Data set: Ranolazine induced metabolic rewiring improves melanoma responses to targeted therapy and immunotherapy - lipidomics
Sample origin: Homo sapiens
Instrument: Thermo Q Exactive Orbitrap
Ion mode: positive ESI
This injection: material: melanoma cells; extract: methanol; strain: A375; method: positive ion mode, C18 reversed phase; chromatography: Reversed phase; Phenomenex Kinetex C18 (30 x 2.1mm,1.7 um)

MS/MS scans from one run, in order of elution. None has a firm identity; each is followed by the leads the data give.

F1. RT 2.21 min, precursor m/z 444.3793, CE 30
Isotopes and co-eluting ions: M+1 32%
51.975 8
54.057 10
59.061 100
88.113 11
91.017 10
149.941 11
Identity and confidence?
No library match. Candidate ion formulas, none certain: C24H50N3O4+, score 0.52. If right, neutral C24H49N3O4, [M+H]+. If C24H50N3O4+: fragment formulas: 88.113 C5H14N+, 59.061 C2H7N2+.

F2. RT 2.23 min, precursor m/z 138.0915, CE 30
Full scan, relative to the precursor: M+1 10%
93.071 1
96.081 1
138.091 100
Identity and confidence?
Ion formula C8H12NO+; adduct and structure open. A better scan would help confirm this.
Assigned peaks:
  m/z 93.071 C7H9+ (loss of CH3NO)
  m/z 96.081 C6H10N+ (loss of C2H2O)
  m/z 138.091 C8H12NO+ precursor

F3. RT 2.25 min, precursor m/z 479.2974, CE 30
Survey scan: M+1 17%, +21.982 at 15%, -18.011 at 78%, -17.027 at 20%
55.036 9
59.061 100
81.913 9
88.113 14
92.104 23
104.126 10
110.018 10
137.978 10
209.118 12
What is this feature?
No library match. No formula scored well. By mass alone: 88.113 C5H14N+, 59.061 C2H7N2+.
